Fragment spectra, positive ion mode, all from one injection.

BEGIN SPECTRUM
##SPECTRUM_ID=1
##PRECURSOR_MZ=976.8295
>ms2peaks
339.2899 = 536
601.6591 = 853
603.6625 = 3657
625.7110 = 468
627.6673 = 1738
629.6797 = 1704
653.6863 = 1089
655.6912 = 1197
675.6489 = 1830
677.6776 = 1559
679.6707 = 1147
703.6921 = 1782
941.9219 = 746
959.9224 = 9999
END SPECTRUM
Ion formula probably C63H110NO6+. It comes off at 70.7 min.

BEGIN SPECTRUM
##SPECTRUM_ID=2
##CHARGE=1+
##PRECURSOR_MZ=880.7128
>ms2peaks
95.0851 = 9999 (C7H11+)
107.0853 = 2845 (C8H11+)
109.1009 = 6195 (C8H13+)
121.1011 = 2967 (C9H13+)
123.1165 = 3541 (C9H15+)
285.2204 = 5704 (C20H29O+)
313.2724 = 4110 (C19H37O3+)
576.5062 = 8118
577.5106 = 9691
598.4889 = 3209
599.4934 = 5802 (C38H65NO4+•)
600.5033 = 3669
601.5095 = 4115
623.4969 = 3216 (C34H72O7P+)
END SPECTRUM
Ion formula probably C52H99NO7P+. Likely class: Glycerophospholipids. It comes off at 69.9 min.

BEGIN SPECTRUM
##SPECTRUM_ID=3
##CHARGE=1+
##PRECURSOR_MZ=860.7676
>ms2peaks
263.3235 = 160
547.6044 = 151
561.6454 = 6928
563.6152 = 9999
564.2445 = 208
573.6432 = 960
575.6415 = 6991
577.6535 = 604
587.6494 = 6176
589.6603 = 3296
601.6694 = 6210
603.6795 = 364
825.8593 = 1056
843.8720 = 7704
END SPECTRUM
Ion formula probably C54H102NO6+. It comes off at 70.1 min.

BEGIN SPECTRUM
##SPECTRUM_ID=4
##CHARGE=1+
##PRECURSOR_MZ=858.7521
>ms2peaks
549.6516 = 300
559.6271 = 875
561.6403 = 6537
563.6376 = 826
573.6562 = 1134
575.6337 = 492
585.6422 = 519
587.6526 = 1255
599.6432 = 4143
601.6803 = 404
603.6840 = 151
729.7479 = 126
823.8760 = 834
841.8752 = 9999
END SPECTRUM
Ion formula probably C54H100NO6+. It comes off at 69.5 min.

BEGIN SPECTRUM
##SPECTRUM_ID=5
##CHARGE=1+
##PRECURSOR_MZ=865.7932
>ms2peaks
95.0852 = 3346 (C7H11+)
109.1009 = 1693 (C8H13+)
123.1166 = 1564 (C9H15+)
184.0726 = 1988 (C9H12O4+•)
261.2210 = 3867 (C18H29O+)
283.2624 = 1736 (C18H35O2+)
289.2521 = 5438 (C20H33O+)
313.2723 = 2264 (C19H37O3+)
315.2675 = 9999 (C22H35O+)
525.4656 = 2112
535.4862 = 3745
553.4968 = 6430
567.5240 = 1413
571.5087 = 1946
END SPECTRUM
Ion formula probably C53H105N2O6+. This ion alone may not settle the call. It comes off at 71.0 min.

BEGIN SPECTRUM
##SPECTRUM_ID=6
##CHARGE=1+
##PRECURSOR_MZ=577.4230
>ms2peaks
197.0240 = 9999
237.1374 = 813
239.2660 = 530
263.1840 = 785
265.1920 = 735
320.3112 = 603
367.3282 = 865
381.4171 = 687
393.3370 = 741 (C25H45O3+)
467.4226 = 549
481.5092 = 626
495.4311 = 851
545.4926 = 2104
559.5221 = 2311
END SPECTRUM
Composition C38H57O4+; not identified further. A better scan would help confirm this. It comes off at 69.3 min.

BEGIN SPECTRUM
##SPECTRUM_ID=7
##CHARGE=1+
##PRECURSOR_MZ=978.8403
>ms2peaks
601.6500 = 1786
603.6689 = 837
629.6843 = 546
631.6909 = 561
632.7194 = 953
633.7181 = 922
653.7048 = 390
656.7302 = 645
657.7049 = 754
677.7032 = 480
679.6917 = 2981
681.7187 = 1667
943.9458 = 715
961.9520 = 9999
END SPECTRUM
Composition C63H112NO6+; not identified further. A better scan would help confirm this. Some main peaks are unassigned, so the spectrum may be mixed. It comes off at 71.0 min.

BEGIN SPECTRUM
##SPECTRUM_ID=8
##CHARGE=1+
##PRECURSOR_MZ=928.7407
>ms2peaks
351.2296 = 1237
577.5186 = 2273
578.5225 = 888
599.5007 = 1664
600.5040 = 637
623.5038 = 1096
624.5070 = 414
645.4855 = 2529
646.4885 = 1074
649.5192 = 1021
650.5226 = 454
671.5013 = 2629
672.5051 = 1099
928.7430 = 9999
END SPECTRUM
Ion formula probably C59H100NaO6+. It comes off at 70.2 min.

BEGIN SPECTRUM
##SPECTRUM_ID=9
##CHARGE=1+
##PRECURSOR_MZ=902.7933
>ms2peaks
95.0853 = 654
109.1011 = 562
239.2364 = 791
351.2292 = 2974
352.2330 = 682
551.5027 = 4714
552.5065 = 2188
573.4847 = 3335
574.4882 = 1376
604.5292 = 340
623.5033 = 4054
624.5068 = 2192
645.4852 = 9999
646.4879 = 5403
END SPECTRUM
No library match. Formula: undetermined. Fragments with one fitting formula: 109.1011 C8H13+, 95.0853 C7H11+. It comes off at 70.1 min.

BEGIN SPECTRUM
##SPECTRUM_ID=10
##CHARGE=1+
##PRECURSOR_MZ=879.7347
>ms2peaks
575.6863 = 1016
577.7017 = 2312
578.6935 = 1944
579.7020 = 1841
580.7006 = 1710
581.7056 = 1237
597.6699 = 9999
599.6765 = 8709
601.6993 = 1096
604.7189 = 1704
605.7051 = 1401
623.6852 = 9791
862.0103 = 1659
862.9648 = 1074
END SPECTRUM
Ion formula probably C55H100NaO6+. A better scan would help confirm this. It comes off at 70.6 min.

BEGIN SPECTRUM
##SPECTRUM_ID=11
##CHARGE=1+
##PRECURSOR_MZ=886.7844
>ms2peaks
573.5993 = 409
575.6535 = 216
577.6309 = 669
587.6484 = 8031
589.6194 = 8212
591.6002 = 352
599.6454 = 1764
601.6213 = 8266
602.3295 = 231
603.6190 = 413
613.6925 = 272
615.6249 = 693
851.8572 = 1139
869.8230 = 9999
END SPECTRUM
Ion formula probably C56H104NO6+. It comes off at 70.2 min.

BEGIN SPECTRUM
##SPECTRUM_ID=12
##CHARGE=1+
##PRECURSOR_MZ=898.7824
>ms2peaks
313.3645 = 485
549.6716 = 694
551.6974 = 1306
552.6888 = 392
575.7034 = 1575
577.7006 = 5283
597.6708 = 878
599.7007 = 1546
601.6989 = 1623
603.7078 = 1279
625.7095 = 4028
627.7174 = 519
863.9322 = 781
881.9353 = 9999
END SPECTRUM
Ion formula probably C57H104NO6+. Some main peaks are unassigned, so the spectrum may be mixed. It comes off at 70.3 min.

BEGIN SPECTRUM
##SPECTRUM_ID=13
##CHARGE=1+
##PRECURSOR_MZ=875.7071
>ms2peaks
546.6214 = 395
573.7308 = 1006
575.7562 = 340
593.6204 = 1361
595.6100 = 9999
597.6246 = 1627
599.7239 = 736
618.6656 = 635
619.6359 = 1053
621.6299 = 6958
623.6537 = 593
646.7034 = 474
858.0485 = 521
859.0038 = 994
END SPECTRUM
Composition C55H96NaO6+; not identified further. A better scan would help confirm this. It comes off at 69.2 min.

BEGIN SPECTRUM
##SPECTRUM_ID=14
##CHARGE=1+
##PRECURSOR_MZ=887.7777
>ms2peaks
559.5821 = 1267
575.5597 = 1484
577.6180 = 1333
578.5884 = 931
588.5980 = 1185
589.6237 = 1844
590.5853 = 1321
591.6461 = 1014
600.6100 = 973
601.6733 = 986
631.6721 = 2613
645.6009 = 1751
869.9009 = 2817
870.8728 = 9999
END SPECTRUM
Ion formula probably C55H103N2O6+. This ion alone may not settle the call. It comes off at 69.7 min.

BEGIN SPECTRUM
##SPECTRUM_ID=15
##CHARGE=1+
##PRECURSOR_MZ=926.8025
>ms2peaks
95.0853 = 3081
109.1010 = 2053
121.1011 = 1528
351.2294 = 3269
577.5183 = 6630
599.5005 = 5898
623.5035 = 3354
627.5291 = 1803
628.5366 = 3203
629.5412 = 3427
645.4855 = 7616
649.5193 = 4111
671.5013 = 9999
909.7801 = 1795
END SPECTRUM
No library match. Formula: undetermined. Losses from the precursor: NH3 to 909.7801. Fragments with one fitting formula: 121.1011 C9H13+, 109.1010 C8H13+, 95.0853 C7H11+. It comes off at 70.1 min.

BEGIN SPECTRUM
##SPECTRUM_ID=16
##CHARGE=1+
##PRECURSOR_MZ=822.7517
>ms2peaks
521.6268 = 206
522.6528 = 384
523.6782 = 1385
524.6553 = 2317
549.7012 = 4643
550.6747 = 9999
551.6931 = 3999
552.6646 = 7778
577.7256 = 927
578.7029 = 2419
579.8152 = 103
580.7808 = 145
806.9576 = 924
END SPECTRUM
Composition C51H100NO6+; not identified further. A better scan would help confirm this. It comes off at 70.6 min.

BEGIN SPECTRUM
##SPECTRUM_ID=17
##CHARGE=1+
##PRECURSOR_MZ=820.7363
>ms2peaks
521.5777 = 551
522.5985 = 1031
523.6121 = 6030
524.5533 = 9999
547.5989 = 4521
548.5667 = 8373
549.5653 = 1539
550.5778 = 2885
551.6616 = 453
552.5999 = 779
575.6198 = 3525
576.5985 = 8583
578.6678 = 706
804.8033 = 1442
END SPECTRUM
Ion formula probably C51H98NO6+. It comes off at 69.8 min.

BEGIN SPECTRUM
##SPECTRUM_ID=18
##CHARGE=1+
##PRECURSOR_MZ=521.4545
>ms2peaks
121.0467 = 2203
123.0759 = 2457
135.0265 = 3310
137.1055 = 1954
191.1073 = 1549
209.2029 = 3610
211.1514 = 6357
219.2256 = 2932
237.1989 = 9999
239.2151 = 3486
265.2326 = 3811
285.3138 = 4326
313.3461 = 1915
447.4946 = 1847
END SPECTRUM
Composition C33H61O4+; not identified further. A better scan would help confirm this. Some main peaks are unassigned, so the spectrum may be mixed. It comes off at 69.6 min.

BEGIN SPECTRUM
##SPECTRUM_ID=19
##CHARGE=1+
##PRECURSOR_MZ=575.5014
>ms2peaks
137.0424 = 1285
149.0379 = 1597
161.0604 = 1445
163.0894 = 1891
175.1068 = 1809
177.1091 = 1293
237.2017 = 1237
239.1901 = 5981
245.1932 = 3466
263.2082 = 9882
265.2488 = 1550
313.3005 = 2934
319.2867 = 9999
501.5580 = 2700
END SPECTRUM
Composition C37H67O4+; not identified further. A better scan would help confirm this. Some main peaks are unassigned, so the spectrum may be mixed. It comes off at 69.5 min.

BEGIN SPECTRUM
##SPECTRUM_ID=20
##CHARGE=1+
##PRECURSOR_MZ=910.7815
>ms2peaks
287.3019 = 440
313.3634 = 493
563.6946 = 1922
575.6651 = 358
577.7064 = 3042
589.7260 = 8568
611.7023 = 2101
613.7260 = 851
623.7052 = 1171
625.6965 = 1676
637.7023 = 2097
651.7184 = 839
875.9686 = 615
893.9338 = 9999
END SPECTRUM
Ion formula probably C58H104NO6+. It comes off at 70.1 min.

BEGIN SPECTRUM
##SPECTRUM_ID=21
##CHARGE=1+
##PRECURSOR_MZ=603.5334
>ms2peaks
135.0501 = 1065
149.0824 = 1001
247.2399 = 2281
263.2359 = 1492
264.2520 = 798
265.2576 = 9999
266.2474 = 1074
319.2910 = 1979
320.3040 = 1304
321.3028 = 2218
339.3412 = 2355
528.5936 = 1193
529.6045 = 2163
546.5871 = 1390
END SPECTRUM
Ion formula probably C39H71O4+. Some main peaks are unassigned, so the spectrum may be mixed. It comes off at 70.5 min.

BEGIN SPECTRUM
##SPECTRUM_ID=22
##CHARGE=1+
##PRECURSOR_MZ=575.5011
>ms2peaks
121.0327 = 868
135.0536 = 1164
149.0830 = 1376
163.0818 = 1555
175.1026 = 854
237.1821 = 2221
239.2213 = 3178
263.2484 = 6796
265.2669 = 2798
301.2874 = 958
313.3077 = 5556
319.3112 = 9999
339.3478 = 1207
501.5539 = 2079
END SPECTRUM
Composition C37H67O4+; not identified further. A better scan would help confirm this. Some main peaks are unassigned, so the spectrum may be mixed. It comes off at 70.5 min.

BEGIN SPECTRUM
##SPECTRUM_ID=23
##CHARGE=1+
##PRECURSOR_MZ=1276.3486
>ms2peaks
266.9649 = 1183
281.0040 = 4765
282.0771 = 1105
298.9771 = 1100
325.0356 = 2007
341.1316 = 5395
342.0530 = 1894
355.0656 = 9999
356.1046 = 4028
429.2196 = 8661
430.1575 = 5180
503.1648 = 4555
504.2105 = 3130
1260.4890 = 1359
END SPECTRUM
Likely siloxane background ion. A better scan would help confirm this. It comes off at 70.0 min.

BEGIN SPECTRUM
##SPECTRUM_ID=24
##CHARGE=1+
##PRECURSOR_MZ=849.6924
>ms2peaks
95.0852 = 2956 (C7H11+)
109.1009 = 2019 (C8H13+)
121.1010 = 1177 (C9H13+)
123.1167 = 1478 (C9H15+)
135.1166 = 1228 (C10H15+)
184.0730 = 1268 (C9H12O4+•)
263.2365 = 1008 (C18H31O+)
547.4713 = 5239
569.4533 = 2805
573.4868 = 1599
595.4694 = 1128
599.5023 = 2048
621.4858 = 1307 (C39H66NaO4+)
849.6926 = 9999 (C53H94NaO6+ precursor)
END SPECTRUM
Ion formula probably C53H94NaO6+. It comes off at 69.0 min.

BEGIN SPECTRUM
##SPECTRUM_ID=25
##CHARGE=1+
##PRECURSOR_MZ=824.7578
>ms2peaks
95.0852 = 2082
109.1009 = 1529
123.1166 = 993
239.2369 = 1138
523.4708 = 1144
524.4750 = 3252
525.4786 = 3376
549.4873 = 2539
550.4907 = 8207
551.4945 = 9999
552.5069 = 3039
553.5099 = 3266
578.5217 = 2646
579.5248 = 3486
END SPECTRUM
Ion formula probably C51H100NO6+. What was isolated is the M+2 isotope of that ion. It comes off at 70.4 min.

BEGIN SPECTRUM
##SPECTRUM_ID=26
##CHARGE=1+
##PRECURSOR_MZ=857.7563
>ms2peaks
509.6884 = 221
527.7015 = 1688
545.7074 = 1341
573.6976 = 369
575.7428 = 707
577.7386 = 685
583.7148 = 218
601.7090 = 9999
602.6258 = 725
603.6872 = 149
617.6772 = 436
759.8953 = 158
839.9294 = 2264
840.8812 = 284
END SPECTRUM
Ion formula probably C55H101O6+. A better scan would help confirm this. It comes off at 70.7 min.

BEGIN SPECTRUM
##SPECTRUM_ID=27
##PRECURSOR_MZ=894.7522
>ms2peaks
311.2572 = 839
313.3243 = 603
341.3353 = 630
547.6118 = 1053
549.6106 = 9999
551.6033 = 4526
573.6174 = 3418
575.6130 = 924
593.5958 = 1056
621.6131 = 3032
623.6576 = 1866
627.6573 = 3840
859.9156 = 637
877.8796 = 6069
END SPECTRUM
Ion formula probably C57H100NO6+. It comes off at 69.6 min.

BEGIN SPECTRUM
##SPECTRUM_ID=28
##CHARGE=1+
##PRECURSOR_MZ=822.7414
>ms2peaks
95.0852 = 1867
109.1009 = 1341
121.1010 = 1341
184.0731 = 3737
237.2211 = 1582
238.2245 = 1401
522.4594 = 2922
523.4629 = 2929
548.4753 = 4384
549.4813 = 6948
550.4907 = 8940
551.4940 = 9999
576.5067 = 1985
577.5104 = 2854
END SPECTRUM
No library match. Formula: undetermined. Fragments with one fitting formula: 121.1010 C9H13+, 109.1009 C8H13+, 95.0852 C7H11+. It comes off at 69.5 min.

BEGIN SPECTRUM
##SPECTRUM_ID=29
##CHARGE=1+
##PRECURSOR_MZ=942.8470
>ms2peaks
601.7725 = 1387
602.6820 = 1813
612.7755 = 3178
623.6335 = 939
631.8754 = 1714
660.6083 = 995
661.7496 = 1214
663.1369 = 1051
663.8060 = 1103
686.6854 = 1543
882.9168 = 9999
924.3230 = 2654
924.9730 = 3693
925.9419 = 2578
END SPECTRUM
Ion formula probably C60H112NO6+. Some main peaks are unassigned, so the spectrum may be mixed. It comes off at 70.0 min.

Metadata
Source: Papio anubis
Mass spectrometer: LTQ Orbitrap Velos (Thermo Scientific)
Sample: material: fetal cardiac tissue
Data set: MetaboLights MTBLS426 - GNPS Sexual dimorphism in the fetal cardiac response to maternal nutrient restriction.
